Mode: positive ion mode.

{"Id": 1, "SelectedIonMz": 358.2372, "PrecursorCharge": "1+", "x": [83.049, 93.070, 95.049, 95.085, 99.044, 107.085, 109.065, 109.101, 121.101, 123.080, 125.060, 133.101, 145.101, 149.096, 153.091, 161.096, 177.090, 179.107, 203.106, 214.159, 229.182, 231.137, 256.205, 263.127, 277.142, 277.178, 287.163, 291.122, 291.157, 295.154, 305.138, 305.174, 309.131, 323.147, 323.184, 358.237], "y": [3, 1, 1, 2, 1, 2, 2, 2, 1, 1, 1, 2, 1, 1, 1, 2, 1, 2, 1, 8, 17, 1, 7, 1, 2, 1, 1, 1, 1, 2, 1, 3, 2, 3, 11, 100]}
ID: Low-mass fragments fit 149.096 C10H13O+, 125.060 C7H9O2+, 123.080 C8H11O+, 121.101 C9H13+, 109.101 C8H13+, 109.065 C7H9O+, 107.085 C8H11+, 99.044 C5H7O2+, 95.085 C7H11+, 95.049 C6H7O+, 93.070 C7H9+, 83.049 C5H7O+. Retention time: 7.1 min.

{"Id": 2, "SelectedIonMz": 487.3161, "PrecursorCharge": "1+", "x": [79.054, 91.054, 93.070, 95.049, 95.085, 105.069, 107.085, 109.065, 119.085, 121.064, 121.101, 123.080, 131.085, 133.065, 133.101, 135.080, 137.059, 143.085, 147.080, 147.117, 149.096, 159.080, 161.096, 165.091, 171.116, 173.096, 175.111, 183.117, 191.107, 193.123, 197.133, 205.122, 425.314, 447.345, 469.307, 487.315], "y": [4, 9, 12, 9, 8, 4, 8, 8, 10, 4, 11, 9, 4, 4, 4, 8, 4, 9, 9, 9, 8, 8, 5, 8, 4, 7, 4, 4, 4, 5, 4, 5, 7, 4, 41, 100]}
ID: Low-mass fragments fit 171.116 C13H15+, 165.091 C10H13O2+, 149.096 C10H13O+, 147.117 C11H15+, 143.085 C11H11+, 137.059 C8H9O2+, 135.080 C9H11O+, 131.085 C10H11+, 123.080 C8H11O+, 121.101 C9H13+, 121.064 C8H9O+, 119.085 C9H11+, 109.065 C7H9O+, 107.085 C8H11+, 105.069 C8H9+, 95.085 C7H11+, 95.049 C6H7O+, 93.070 C7H9+, 91.054 C7H7+, 79.054 C6H7+. Possible markers: 91.054 (benzyl or tropylium). Retention time: 7.1 min.

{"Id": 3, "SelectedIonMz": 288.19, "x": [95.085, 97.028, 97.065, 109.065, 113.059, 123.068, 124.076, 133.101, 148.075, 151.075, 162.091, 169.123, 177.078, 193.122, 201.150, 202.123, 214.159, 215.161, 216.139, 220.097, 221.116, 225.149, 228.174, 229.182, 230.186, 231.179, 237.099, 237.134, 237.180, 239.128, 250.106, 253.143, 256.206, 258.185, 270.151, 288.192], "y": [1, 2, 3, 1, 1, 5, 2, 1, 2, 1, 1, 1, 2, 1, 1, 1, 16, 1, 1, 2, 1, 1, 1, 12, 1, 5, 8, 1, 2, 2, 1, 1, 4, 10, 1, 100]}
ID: Low-mass fragments fit 124.076 C7H10NO+, 113.059 C6H9O2+, 97.065 C6H9O+, 97.028 C5H5O2+. Retention time: 7.1 min.

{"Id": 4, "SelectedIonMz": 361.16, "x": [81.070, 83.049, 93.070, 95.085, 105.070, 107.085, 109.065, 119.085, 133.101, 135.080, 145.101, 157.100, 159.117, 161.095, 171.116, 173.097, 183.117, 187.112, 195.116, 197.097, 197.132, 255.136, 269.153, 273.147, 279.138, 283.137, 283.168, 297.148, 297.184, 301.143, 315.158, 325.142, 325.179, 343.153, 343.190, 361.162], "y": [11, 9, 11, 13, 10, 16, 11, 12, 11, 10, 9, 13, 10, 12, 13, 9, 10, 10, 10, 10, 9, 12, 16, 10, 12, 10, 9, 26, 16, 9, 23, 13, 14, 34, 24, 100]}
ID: Probably not a sample metabolite as such: calcium adduct ion, CaC15H31NO4S+. Retention time: 7.2 min.

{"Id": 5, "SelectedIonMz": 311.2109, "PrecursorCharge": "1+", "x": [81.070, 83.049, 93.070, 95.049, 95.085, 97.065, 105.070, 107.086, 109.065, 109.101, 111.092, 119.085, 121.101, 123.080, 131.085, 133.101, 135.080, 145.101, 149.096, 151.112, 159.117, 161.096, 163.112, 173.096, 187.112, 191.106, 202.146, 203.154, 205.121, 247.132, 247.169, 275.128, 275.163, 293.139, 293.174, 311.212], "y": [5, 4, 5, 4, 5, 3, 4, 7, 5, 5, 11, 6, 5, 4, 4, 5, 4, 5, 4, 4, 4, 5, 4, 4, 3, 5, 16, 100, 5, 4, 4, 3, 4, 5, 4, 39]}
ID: Low-mass fragments fit 119.085 C9H11+, 111.092 C6H11N2+, 109.065 C7H9O+, 107.086 C8H11+. Retention time: 7.2 min.

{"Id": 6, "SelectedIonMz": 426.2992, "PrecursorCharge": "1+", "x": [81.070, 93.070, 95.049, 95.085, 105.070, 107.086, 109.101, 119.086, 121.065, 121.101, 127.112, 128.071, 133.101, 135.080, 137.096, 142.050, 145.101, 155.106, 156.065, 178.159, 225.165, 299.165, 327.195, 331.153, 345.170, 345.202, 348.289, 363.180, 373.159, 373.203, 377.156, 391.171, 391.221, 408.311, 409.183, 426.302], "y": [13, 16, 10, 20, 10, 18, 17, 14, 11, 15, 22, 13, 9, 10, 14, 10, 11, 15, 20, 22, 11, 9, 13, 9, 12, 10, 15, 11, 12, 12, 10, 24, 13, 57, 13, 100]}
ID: Low-mass fragments fit 156.065 C7H10NO3+, 155.106 C9H15O2+, 142.050 C6H8NO3+, 137.096 C9H13O+, 135.080 C9H11O+, 128.071 C6H10NO2+, 127.112 C8H15O+, 121.101 C9H13+, 121.065 C8H9O+, 119.086 C9H11+, 109.101 C8H13+, 107.086 C8H11+, 105.070 C8H9+, 95.085 C7H11+, 95.049 C6H7O+, 93.070 C7H9+, 81.070 C6H9+. Retention time: 7.3 min.

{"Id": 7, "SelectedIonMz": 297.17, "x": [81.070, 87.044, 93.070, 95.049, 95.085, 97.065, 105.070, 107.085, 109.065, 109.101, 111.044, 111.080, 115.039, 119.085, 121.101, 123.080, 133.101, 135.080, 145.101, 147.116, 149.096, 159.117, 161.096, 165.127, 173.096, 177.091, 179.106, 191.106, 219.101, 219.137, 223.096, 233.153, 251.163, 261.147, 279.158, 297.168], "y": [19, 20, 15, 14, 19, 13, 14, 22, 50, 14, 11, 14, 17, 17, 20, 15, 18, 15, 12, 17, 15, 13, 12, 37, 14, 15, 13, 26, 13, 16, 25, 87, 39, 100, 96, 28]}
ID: Low-mass fragments fit 165.127 C11H17O+, 159.117 C12H15+, 149.096 C10H13O+, 147.116 C11H15+, 135.080 C9H11O+, 123.080 C8H11O+, 121.101 C9H13+, 119.085 C9H11+, 115.039 C5H7O3+, 111.080 C7H11O+, 111.044 C6H7O2+, 109.101 C8H13+, 109.065 C7H9O+, 107.085 C8H11+, 105.070 C8H9+, 97.065 C6H9O+, 95.085 C7H11+, 95.049 C6H7O+, 93.070 C7H9+, 87.044 C4H7O2+, 81.070 C6H9+. Retention time: 7.3 min.

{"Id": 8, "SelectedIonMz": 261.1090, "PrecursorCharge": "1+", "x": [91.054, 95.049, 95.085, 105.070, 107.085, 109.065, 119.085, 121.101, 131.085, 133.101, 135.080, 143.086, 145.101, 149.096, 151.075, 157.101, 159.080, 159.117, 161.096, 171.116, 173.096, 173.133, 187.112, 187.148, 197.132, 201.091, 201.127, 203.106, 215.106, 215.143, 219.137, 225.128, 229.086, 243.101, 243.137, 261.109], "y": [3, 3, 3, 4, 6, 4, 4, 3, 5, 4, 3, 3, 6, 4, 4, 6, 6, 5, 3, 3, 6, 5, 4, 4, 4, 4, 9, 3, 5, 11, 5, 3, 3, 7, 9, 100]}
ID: Low-mass fragments fit 159.117 C12H15+, 151.075 C9H11O2+, 149.096 C10H13O+, 135.080 C9H11O+, 131.085 C10H11+, 121.101 C9H13+, 119.085 C9H11+, 109.065 C7H9O+, 107.085 C8H11+, 105.070 C8H9+, 95.085 C7H11+, 95.049 C6H7O+, 91.054 C7H7+. Possible markers: 91.054 (benzyl or tropylium). Retention time: 7.3 min.

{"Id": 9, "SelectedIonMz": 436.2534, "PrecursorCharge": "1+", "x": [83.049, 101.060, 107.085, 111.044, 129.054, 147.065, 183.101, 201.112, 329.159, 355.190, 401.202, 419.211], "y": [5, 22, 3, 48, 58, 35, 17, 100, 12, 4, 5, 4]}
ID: Low-mass fragments fit 147.065 C6H11O4+, 129.054 C6H9O3+, 111.044 C6H7O2+, 101.060 C5H9O2+. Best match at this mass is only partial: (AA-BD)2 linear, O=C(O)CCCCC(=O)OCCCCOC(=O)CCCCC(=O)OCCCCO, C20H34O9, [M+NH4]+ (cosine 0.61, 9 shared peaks). Retention time: 7.3 min.

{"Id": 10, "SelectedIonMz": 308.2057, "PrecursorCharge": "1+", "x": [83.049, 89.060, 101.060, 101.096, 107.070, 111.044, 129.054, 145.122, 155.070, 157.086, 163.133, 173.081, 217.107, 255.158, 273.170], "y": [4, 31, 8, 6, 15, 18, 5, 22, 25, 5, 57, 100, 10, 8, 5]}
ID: Low-mass fragments fit 163.133 C8H19O3+, 145.122 C8H17O2+, 107.070 C4H11O3+, 101.096 C6H13O+, 101.060 C5H9O2+, 89.060 C4H9O2+. Possible markers: 89.060 (polyethylene glycol unit). Retention time: 7.5 min.

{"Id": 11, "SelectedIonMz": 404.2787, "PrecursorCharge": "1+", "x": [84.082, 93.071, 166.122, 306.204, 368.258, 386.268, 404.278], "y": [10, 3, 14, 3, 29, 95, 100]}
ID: Low-mass fragments fit 166.122 C10H16NO+. Retention time: 7.6 min.

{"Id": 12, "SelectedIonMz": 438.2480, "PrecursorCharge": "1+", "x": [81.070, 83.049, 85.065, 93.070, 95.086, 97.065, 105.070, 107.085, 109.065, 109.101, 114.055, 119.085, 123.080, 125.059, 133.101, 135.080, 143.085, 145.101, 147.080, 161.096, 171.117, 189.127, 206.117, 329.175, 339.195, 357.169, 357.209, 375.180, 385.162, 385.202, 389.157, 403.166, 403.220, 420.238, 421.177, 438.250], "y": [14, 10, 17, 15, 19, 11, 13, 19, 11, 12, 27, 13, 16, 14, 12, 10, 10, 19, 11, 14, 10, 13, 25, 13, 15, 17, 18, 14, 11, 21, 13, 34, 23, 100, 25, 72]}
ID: Low-mass fragments fit 171.117 C13H15+, 143.085 C11H11+, 135.080 C9H11O+, 125.059 C7H9O2+, 123.080 C8H11O+, 119.085 C9H11+, 114.055 C5H8NO2+, 109.101 C8H13+, 109.065 C7H9O+, 107.085 C8H11+, 105.070 C8H9+, 97.065 C6H9O+, 95.086 C7H11+, 93.070 C7H9+, 85.065 C5H9O+, 83.049 C5H7O+, 81.070 C6H9+. Retention time: 7.6 min.

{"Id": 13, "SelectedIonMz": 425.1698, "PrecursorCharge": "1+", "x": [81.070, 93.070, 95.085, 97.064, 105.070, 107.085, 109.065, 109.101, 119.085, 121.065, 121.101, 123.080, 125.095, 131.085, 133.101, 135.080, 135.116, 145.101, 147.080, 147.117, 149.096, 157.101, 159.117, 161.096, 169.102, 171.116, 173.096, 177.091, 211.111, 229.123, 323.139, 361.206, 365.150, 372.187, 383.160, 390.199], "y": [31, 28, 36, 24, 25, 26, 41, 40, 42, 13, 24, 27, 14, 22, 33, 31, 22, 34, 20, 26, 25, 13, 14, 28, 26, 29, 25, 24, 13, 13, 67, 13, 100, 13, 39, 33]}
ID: Low-mass fragments fit 171.116 C13H15+, 159.117 C12H15+, 157.101 C12H13+, 149.096 C10H13O+, 147.117 C11H15+, 135.116 C10H15+, 135.080 C9H11O+, 131.085 C10H11+, 123.080 C8H11O+, 121.101 C9H13+, 121.065 C8H9O+, 119.085 C9H11+, 109.101 C8H13+, 109.065 C7H9O+, 107.085 C8H11+, 105.070 C8H9+, 97.064 C6H9O+, 95.085 C7H11+, 93.070 C7H9+, 81.070 C6H9+. Retention time: 7.8 min.

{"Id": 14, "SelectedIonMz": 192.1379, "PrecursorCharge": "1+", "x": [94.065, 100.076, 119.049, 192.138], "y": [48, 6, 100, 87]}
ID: Low-mass fragments fit 100.076 C5H10NO+, 94.065 C6H8N+. Retention time: 7.8 min.

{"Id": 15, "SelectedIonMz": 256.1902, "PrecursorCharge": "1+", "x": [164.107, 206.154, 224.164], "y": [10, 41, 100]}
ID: No confident match or formula. Retention time: 7.9 min.

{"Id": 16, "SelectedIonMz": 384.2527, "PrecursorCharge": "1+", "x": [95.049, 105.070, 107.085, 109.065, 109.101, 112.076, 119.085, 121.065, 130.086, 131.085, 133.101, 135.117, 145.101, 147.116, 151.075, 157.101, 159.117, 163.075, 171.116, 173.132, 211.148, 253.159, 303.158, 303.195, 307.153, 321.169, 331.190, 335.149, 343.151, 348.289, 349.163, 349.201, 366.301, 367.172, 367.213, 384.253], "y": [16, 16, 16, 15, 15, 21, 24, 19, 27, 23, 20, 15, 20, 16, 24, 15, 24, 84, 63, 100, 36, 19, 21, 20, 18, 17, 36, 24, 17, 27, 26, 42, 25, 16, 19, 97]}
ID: Low-mass fragments fit 173.132 C13H17+, 171.116 C13H15+, 159.117 C12H15+, 157.101 C12H13+, 151.075 C9H11O2+, 147.116 C11H15+, 135.117 C10H15+, 131.085 C10H11+, 130.086 C6H12NO2+, 121.065 C8H9O+, 119.085 C9H11+, 112.076 C6H10NO+, 109.101 C8H13+, 109.065 C7H9O+, 107.085 C8H11+, 105.070 C8H9+, 95.049 C6H7O+. Retention time: 7.9 min.
